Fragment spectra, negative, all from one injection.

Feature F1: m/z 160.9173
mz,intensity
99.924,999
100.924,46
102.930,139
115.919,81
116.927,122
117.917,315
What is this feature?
Reads as inorganic or metal-containing ion. The spectrum may be mixed. It comes off at 1704 s. CE 21.5.

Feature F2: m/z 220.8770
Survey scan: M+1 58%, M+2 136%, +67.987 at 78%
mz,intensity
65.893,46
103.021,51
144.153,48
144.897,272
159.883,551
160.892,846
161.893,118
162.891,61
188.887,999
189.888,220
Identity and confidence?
Reads as inorganic or metal-containing ion. It comes off at 1698 s. CE 21.5.

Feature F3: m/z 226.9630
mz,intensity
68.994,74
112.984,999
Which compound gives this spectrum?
Reads as inorganic or metal-containing ion. The spectrum may be mixed. It comes off at 1697 s. CE 21.5.

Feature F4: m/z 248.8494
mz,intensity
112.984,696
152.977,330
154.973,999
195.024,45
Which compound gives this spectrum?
Reads as inorganic or metal-containing ion. The spectrum may be mixed. It comes off at 1699 s. CE 21.5.

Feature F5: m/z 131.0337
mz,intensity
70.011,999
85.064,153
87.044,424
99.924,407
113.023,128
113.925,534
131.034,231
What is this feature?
Precursor loses CO2 to 87.044. The spectrum may be mixed. It comes off at 1702 s. CE 21.5.

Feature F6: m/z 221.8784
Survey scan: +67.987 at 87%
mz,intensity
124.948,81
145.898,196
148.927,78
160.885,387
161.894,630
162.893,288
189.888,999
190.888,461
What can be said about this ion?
Reads as inorganic or metal-containing ion. It comes off at 1698 s. CE 21.5.

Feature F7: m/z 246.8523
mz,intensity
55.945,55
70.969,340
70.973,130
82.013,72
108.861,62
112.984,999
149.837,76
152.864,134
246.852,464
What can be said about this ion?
Reads as inorganic or metal-containing ion. This scan alone may not settle the call. It comes off at 1702 s. CE 21.5.

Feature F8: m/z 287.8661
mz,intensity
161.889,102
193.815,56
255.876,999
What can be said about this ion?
Reads as inorganic or metal-containing ion. This scan alone may not settle the call. It comes off at 1698 s. CE 21.5.

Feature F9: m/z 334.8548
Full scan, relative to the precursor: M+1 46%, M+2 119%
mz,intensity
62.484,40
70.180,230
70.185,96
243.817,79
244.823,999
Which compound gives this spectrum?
Reads as inorganic or metal-containing ion. This scan alone may not settle the call. It comes off at 1700 s. CE 21.5.

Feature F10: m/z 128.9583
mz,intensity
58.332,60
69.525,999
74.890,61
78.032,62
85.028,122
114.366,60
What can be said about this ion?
Reads as inorganic or metal-containing ion. This scan alone may not settle the call. The spectrum may be mixed. It comes off at 1697 s. CE 21.5.

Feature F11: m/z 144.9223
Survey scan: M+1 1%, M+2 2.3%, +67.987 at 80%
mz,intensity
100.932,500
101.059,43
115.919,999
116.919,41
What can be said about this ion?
Reads as inorganic or metal-containing ion. It comes off at 1699 s. CE 21.5.

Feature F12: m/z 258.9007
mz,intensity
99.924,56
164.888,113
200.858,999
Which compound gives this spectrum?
Reads as inorganic or metal-containing ion. This scan alone may not settle the call. It comes off at 1701 s. CE 21.5.

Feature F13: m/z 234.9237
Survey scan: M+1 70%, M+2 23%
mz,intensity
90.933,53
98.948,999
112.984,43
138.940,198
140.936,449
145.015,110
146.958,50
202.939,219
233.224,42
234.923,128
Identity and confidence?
Reads as inorganic or metal-containing ion. It comes off at 1707 s. CE 21.5.

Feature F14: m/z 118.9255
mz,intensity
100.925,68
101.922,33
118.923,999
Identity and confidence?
Reads as inorganic or metal-containing ion. This scan alone may not settle the call. It comes off at 1700 s. CE 21.5.

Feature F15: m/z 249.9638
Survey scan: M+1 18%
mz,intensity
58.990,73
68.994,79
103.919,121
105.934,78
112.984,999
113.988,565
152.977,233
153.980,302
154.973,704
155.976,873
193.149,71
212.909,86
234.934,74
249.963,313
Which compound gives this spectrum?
Reads as inorganic or metal-containing ion. It comes off at 1703 s. CE 21.5.

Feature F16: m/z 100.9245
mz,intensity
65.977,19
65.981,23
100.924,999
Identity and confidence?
Reads as inorganic or metal-containing ion. This scan alone may not settle the call. The spectrum may be mixed. It comes off at 1707 s. CE 21.5.

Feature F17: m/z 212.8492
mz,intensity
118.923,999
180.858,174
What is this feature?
Reads as inorganic or metal-containing ion. The spectrum may be mixed. It comes off at 1707 s. CE 21.5.

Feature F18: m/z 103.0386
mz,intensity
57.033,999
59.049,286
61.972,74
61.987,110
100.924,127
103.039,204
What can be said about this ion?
Precursor loses CO2 to 59.049, CH2O2 to 57.033. It comes off at 1701 s. CE 21.5.

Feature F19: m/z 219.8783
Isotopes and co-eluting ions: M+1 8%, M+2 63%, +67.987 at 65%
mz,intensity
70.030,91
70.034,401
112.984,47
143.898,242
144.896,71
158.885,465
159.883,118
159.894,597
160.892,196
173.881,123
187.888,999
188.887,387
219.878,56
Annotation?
Reads as inorganic or metal-containing ion. It comes off at 1698 s. CE 21.5.

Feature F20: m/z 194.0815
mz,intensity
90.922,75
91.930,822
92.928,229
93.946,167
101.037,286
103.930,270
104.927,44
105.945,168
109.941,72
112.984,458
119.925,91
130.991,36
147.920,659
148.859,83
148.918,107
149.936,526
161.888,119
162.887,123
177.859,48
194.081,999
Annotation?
Reads as inorganic or metal-containing ion. The spectrum may be mixed. It comes off at 1703 s. CE 21.5.

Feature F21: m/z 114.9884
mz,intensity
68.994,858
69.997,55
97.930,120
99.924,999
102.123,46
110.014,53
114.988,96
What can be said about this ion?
Reads as inorganic or metal-containing ion. This scan alone may not settle the call. The spectrum may be mixed. It comes off at 1704 s. CE 21.5.

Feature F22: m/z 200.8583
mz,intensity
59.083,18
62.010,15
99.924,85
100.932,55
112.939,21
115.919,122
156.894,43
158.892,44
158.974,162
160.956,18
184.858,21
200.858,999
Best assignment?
Reads as inorganic or metal-containing ion. It comes off at 1706 s. CE 21.5.

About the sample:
Sample origin: Solanum lycopersicum
Mass spectrometer: Thermo Q Exactive Plus Orbitrap
Preparation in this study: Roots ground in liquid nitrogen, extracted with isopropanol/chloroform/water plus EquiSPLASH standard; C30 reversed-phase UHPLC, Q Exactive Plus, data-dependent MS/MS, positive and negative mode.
Run details: treatment: control (no waterlogging); strain: Moneymaker; material: roots; method: C30 reversed phase, negative mode; extract: isopropanol/chloroform/methanol lipid extraction
Data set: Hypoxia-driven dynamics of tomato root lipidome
